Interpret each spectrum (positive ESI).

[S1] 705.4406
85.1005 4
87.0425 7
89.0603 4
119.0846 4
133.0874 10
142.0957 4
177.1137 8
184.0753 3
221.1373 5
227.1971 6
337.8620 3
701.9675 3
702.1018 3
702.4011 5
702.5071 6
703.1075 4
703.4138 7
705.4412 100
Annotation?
Small ions: 119.0846 C9H11+, 89.0603 C4H9O2+, 85.1005 C6H13+. Possible markers: 89.0603 (polyethylene glycol unit). No confident formula. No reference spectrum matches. It comes off at 6.8 min.

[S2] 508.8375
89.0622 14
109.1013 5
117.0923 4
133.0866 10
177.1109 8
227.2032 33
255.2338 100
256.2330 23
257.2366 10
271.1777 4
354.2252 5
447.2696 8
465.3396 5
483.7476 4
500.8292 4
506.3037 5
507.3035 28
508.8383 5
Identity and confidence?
Small ions: 133.0866 C6H13O3+, 109.1013 C8H13+. No confident formula. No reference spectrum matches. It comes off at 6.8 min.

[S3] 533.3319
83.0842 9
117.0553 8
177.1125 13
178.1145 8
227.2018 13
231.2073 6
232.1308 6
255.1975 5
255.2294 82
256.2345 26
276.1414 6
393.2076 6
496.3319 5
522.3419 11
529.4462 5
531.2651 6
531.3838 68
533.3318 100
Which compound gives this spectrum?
Small ions: 117.0553 C5H9O3+. No confident formula. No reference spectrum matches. It comes off at 6.8 min.

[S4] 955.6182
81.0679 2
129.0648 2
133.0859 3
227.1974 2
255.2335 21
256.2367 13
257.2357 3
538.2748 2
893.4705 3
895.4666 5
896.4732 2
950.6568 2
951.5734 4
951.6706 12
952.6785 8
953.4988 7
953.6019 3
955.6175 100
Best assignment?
The ion is C46H92NaO18+. Another ion of the same compound would help confirm this. It comes off at 6.8 min.

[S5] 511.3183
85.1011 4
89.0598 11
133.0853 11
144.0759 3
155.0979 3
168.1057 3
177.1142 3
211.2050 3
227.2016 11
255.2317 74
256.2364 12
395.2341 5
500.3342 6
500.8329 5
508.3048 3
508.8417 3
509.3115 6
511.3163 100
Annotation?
Small ions: 89.0598 C4H9O2+, 85.1011 C6H13+. No confident formula. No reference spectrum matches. It comes off at 6.8 min.

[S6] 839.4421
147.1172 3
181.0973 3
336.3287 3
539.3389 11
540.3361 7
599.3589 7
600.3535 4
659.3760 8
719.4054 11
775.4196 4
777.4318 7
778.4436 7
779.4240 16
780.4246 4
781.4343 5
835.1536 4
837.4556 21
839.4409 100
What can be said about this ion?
Best ion formula, uncertain: C41H68NaO16+. A better scan would help confirm this. It comes off at 6.8 min.

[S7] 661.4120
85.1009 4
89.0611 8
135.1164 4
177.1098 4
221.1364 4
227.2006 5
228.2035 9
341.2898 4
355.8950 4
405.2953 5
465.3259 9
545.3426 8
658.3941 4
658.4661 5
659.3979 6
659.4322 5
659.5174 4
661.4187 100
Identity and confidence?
Best ion formula, uncertain: C34H61O12+. A better scan would help confirm this. It comes off at 6.8 min.

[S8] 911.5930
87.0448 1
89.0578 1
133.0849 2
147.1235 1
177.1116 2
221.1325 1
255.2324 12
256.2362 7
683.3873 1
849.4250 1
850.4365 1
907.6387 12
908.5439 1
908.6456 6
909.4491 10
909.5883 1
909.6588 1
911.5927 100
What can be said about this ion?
Likely CCCCCCCCCCCCCC(=O)OCCOCCOCCOCCOCCOCCOCCOCCOCCOCCOCCOCCOCCOCCOCCO or a close isomer (C44H88O17, [M+Na]+). It comes off at 6.8 min.

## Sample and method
Source: Homo sapiens
MS platform: maXis
Study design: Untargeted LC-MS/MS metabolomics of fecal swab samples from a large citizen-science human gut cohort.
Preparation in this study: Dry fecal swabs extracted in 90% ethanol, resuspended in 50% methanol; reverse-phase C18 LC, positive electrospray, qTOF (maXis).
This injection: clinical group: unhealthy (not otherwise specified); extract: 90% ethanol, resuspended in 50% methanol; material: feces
Study: AmericanGut3K dataset
Tags: Fecal
Repository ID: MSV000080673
